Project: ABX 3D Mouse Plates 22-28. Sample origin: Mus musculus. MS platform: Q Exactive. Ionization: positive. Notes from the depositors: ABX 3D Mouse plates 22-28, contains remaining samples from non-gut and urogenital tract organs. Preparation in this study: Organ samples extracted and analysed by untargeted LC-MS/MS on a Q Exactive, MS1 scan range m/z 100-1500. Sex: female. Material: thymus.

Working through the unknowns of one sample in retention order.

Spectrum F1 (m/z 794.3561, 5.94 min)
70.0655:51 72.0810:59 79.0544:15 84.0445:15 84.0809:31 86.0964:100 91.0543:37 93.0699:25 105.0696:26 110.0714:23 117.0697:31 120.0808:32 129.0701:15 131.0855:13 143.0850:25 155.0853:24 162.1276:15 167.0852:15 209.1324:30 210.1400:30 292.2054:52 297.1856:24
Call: Small ions: 162.1276 C11H16N+, 155.0853 C12H11+, 143.0850 C11H11+, 131.0855 C10H11+, 129.0701 C10H9+, 120.0808 C8H10N+, 117.0697 C9H9+, 110.0714 C5H8N3+, 105.0696 C8H9+, 93.0699 C7H9+, 91.0543 C7H7+, 86.0964 C5H12N+, 84.0809 C5H10N+, 84.0445 C4H6NO+, 79.0544 C6H7+, 72.0810 C4H10N+, 70.0655 C4H8N+.

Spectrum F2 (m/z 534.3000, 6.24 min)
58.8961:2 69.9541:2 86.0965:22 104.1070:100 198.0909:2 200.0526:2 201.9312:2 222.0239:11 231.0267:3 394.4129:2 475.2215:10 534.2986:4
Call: Small ions: 104.1070 C5H14NO+, 86.0965 C5H12N+.

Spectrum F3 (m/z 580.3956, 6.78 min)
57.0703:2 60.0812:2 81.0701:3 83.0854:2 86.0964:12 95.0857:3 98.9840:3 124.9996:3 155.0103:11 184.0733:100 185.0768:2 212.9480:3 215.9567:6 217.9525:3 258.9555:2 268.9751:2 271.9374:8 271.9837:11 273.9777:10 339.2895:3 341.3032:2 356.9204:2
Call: Tentatively the lipid PC 21:0 (C29H58NO8P, [M+H]+). Confidence 0.69.
Peaks: 86.0964 = C5H12N+; 155.0103 = C3H8O5P+; 184.0733 = C5H15NO4P+

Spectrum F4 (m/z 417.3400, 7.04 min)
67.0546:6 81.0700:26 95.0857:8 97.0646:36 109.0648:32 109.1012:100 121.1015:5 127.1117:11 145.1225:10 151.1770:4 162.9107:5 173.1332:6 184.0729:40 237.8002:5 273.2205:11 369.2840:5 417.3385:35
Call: Small ions: 145.1225 C8H17O2+, 127.1117 C8H15O+, 109.1012 C8H13+, 109.0648 C7H9O+, 97.0646 C6H9O+, 95.0857 C7H11+, 81.0700 C6H9+, 67.0546 C5H7+.

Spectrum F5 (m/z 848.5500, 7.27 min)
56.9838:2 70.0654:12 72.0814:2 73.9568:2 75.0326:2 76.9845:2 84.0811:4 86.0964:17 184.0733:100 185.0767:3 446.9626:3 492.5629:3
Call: Small ions: 86.0964 C5H12N+, 70.0654 C4H8N+.

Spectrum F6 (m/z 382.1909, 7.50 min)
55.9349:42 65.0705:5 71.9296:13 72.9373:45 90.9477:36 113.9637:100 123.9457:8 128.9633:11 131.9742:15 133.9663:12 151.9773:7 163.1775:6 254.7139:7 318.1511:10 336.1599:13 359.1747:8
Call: Probably not a sample metabolite as such: iron adduct ion, FeC18H34N2O3+. Confidence 0.76.

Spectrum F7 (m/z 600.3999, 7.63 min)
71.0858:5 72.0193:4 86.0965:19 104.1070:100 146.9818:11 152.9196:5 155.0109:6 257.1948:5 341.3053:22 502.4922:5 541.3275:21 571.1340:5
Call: Probably LPC 22:1, C30H60NO7P, as [M+Na]+. Confidence 0.89.
Peaks: 71.0858 = C5H11+; 86.0965 = C5H12N+; 104.1070 = C5H14NO+; 146.9818 = C2H5NaO4P+; 341.3053 = C21H41O3+; 541.3275 = C27H51NaO7P+

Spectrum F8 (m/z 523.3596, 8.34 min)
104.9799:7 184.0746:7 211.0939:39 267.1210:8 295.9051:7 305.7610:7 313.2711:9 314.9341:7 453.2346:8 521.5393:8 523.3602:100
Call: Composition C28H52NaO7+; not identified further. A better scan would help confirm this.
